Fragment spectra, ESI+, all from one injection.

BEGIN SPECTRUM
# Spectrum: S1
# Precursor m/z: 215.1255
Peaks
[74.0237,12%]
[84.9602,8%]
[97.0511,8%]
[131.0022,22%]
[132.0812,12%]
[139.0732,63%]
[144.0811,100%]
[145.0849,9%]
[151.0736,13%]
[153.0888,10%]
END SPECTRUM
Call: Ion formula probably C7H15N6O2+. This spectrum alone may not be enough to confirm it. Some main peaks are unassigned, so the spectrum may be mixed. tR 4.1 min.

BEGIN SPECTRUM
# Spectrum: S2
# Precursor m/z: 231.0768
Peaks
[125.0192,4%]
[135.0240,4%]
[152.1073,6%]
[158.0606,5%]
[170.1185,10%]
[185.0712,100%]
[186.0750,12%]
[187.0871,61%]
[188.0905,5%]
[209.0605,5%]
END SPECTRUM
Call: Likely formula C12H10N2O3 ([M+H]+, ion C12H11N2O3+). tR 4.5 min.
Peak formulas, by exact mass: 158.0606 = C10H8NO+; 185.0712 = C11H9N2O+; 187.0871 = C11H11N2O+

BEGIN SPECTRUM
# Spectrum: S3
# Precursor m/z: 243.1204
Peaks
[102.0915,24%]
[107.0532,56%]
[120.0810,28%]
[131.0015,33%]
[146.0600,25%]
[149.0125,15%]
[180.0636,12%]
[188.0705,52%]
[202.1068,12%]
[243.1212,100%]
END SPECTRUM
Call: Small ions: 120.0810 C8H10N+, 102.0915 C5H12NO+. tR 4.4 min.

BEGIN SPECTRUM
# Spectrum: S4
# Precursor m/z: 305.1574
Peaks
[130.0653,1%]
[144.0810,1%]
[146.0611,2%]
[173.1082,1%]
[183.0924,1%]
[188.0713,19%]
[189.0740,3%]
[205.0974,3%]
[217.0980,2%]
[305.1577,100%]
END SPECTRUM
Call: Unassigned. tR 5.5 min.

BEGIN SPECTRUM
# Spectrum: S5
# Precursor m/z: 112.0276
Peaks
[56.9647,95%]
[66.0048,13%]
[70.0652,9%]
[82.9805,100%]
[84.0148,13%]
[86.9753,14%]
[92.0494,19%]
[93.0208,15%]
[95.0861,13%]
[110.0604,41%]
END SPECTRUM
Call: No annotation. tR 5.3 min.

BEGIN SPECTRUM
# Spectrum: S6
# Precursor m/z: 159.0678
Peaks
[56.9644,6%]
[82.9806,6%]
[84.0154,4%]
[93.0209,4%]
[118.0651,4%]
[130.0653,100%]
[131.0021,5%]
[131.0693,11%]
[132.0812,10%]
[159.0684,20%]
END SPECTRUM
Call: Small ions: 130.0653 C9H8N+. tR 4.4 min.

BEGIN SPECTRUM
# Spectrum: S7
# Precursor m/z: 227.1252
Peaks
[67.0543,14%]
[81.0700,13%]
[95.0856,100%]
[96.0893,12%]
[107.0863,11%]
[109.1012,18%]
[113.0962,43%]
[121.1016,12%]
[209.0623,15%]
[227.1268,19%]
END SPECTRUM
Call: Small ions: 113.0962 C7H13O+. tR 6.0 min.

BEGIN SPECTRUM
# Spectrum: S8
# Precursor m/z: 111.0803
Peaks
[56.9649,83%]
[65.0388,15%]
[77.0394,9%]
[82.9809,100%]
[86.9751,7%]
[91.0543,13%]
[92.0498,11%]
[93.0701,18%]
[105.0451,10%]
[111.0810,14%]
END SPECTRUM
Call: Likely formula C7H10O ([M+H]+, ion C7H11O+). Some main peaks are unassigned, so the spectrum may be mixed. tR 4.9 min.

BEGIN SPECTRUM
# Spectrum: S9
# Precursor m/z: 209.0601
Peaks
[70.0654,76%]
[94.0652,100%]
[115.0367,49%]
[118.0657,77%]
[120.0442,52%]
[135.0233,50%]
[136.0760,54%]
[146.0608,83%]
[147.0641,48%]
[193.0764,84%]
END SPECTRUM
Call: Small ions: 136.0760 C8H10NO+, 118.0657 C8H8N+, 94.0652 C6H8N+, 70.0654 C4H8N+. tR 3.9 min.

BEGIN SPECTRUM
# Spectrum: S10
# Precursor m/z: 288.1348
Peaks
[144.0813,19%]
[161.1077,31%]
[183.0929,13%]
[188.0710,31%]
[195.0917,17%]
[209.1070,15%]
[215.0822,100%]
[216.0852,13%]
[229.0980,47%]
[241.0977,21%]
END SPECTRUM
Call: Tentative formulas, best first: C15H18N3O3+, score 0.87. The first would be C15H17N3O3 as [M+H]+. If C15H18N3O3+: fragments: 241.0977 C14H13N2O2+, 229.0980 C13H13N2O2+, 215.0822 C12H11N2O2+, 209.1070 C14H13N2+, 195.0917 C13H11N2+, 188.0710 C11H10NO2+, 183.0929 C12H11N2+, 161.1077 C10H13N2+, 144.0813 C10H10N+. tR 5.3 min.

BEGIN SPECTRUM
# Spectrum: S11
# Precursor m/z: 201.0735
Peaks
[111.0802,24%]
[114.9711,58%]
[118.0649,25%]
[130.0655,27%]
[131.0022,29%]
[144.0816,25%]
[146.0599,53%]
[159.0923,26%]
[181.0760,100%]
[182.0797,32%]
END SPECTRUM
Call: Unassigned. tR 5.2 min.

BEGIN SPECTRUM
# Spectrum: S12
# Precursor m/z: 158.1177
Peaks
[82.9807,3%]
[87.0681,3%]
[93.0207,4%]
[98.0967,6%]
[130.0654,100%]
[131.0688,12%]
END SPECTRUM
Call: Ion formula probably C8H16NO2+. This spectrum alone may not be enough to confirm it. Some main peaks are unassigned, so the spectrum may be mixed. tR 5.2 min.

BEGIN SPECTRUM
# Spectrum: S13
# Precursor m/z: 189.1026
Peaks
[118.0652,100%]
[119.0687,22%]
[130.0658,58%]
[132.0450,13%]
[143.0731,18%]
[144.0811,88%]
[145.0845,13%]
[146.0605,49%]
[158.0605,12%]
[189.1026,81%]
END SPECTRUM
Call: Ion formula probably C11H13N2O+. This spectrum alone may not be enough to confirm it. tR 5.3 min.
Structure candidates for C11H12N2O [M+H]+, most likely first: N-[2-(1H-indol-3-yl)ethyl]formamide, O=CNCCc1c[nH]c2ccccc12, p=29%; N-[1-(1H-indol-3-yl)ethyl]formamide, CC(NC=O)c1c[nH]c2ccccc12, p=3%; something else, p=68%
Peak formulas, by exact mass: 118.0652 = C8H8N+; 130.0658 = C9H8N+; 132.0450 = C8H6NO+; 143.0731 = C10H9N+•; 144.0811 = C10H10N+; 146.0605 = C9H8NO+; 158.0605 = C10H8NO+; 189.1026 = C11H13N2O+ precursor

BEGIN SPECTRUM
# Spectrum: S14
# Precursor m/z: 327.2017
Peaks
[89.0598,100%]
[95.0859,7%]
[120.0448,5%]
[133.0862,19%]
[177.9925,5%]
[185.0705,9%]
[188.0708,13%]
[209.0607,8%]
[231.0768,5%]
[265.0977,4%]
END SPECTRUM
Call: [M+H]+ of C14H30O8; best candidate, uncertain: heptaethylene glycol, OCCOCCOCCOCCOCCOCCOCCO. tR 6.0 min.
Structure candidates for C14H30O8 [M+H]+, most likely first: heptaethylene glycol, OCCOCCOCCOCCOCCOCCOCCO, p=58%; something else, p=42%
Peak formulas, by exact mass: 89.0598 = C4H9O2+; 95.0859 = C7H11+; 133.0862 = C6H13O3+

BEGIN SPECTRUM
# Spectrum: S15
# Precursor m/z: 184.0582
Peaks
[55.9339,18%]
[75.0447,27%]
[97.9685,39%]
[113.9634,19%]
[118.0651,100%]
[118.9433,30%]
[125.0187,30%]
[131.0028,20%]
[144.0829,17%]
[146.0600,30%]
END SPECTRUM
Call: Small ions: 75.0447 C3H7O2+. tR 4.7 min.

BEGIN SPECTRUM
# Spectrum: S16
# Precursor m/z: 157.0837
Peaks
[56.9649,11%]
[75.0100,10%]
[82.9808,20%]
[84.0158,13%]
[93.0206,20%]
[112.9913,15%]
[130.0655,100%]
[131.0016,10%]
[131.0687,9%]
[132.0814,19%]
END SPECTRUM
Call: No confident match or formula. tR 4.2 min.

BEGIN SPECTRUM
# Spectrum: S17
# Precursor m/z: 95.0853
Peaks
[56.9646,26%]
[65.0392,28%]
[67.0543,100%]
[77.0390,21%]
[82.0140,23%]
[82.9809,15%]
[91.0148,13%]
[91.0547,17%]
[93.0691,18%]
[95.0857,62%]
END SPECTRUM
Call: Composition C7H11+; not identified further. tR 5.9 min.

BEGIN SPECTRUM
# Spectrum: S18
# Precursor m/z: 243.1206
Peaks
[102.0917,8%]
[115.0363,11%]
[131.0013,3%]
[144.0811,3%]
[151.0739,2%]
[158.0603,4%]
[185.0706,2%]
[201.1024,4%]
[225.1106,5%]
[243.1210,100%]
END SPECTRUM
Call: Neutral losses: H2O to 225.1106. Small ions: 144.0811 C10H10N+, 102.0917 C5H12NO+. tR 4.8 min.

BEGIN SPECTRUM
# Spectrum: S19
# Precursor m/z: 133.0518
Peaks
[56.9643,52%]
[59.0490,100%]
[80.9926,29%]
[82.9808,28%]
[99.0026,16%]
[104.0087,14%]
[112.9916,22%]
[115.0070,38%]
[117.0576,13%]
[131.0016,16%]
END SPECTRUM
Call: Not annotated. tR 4.8 min.

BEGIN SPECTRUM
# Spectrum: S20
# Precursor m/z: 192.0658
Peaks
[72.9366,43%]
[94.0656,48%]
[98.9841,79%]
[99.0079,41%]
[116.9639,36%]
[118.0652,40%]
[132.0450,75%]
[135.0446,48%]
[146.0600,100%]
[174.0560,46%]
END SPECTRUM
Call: Likely formula C10H9NO3 ([M+H]+, ion C10H10NO3+). tR 4.6 min.

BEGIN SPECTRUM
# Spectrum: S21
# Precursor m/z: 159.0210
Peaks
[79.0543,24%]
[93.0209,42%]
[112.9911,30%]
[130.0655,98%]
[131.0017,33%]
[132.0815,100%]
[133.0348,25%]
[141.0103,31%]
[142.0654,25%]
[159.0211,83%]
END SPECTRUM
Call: Neutral losses: H2O to 141.0103, HPO3 to 79.0543. Small ions: 79.0543 C6H7+. tR 3.9 min.

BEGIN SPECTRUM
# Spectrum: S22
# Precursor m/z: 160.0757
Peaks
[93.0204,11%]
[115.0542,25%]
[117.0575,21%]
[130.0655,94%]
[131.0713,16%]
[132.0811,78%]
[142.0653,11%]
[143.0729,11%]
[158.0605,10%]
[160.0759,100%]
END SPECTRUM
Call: Tentatively quinolin-4-ylmethanol, OCc1ccnc2ccccc12 or a related isomer (C10H9NO, [M+H]+). Likely class: Quinolines and derivatives. tR 4.0 min.
Structure candidates for C10H9NO [M+H]+, most likely first: quinolin-4-ylmethanol, OCc1ccnc2ccccc12, p=42%; something else, p=58%
Peak formulas, by exact mass: 93.0204 = C5H3NO+•; 115.0542 = C9H7+; 117.0575 = C8H7N+•; 130.0655 = C9H8N+; 132.0811 = C9H10N+; 142.0653 = C10H8N+; 143.0729 = C10H9N+•; 160.0759 = C10H10NO+ precursor

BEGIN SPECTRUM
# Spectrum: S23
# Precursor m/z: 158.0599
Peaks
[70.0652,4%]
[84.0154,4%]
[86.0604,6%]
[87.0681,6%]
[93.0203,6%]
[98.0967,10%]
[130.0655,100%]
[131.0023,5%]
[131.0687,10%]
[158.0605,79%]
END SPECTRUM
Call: Ion formula probably C10H8NO+. Another ion of the same compound would help confirm this. tR 5.2 min.
Peak formulas, by exact mass: 130.0655 = C9H8N+; 158.0605 = C10H8NO+ precursor

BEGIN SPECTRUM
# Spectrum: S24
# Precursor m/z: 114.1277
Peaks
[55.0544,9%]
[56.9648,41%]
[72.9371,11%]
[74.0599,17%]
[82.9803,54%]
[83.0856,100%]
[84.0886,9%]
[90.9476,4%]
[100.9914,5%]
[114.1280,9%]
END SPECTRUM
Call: Composition C7H16N+; not identified further. Some main peaks are unassigned, so the spectrum may be mixed. tR 4.4 min.

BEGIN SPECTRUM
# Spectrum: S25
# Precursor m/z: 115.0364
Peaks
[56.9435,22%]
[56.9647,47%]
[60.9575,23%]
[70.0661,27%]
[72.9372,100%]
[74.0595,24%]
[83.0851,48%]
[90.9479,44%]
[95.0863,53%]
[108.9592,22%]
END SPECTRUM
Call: Unknown. tR 5.2 min.

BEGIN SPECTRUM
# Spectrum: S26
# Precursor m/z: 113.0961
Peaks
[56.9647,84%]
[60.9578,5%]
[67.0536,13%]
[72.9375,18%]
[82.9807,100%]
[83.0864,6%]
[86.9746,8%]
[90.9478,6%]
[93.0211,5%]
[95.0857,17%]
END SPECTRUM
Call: Likely formula C7H12O ([M+H]+, ion C7H13O+). Some main peaks are unassigned, so the spectrum may be mixed. tR 5.1 min.

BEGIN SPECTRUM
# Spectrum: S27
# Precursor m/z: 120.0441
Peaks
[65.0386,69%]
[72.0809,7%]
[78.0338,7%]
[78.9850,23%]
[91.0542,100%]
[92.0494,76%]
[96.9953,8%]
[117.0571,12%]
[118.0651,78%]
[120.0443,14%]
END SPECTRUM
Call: Likely formula C7H5NO ([M+H]+, ion C7H6NO+). Some main peaks are unassigned, so the spectrum may be mixed. tR 5.8 min.

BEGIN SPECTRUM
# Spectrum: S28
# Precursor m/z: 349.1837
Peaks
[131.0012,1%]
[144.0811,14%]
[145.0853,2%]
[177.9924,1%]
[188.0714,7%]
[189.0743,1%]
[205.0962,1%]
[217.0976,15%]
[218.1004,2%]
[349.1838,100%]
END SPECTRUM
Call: Ion formula probably C14H30NaO8+. Another ion of the same compound would help confirm this. tR 6.0 min.

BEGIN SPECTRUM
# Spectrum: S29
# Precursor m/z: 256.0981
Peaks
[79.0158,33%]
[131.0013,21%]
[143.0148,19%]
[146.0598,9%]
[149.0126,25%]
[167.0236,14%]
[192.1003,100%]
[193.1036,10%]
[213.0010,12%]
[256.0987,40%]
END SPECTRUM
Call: Unknown. tR 4.2 min.

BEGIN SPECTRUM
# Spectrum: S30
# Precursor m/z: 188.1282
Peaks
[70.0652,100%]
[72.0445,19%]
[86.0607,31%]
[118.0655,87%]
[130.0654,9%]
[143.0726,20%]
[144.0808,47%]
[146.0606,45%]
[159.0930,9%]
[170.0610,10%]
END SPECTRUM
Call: Ion formula probably C9H18NO3+. This spectrum alone may not be enough to confirm it. tR 5.0 min.
Peak formulas, by exact mass: 70.0652 = C4H8N+; 72.0445 = C3H6NO+; 86.0607 = C4H8NO+; 118.0655 = C8H8N+

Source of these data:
MS platform: maXis
Preparation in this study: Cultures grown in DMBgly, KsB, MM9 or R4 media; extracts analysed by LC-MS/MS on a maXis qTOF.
Sample: medium: DMBgly; run type: medium control
Study: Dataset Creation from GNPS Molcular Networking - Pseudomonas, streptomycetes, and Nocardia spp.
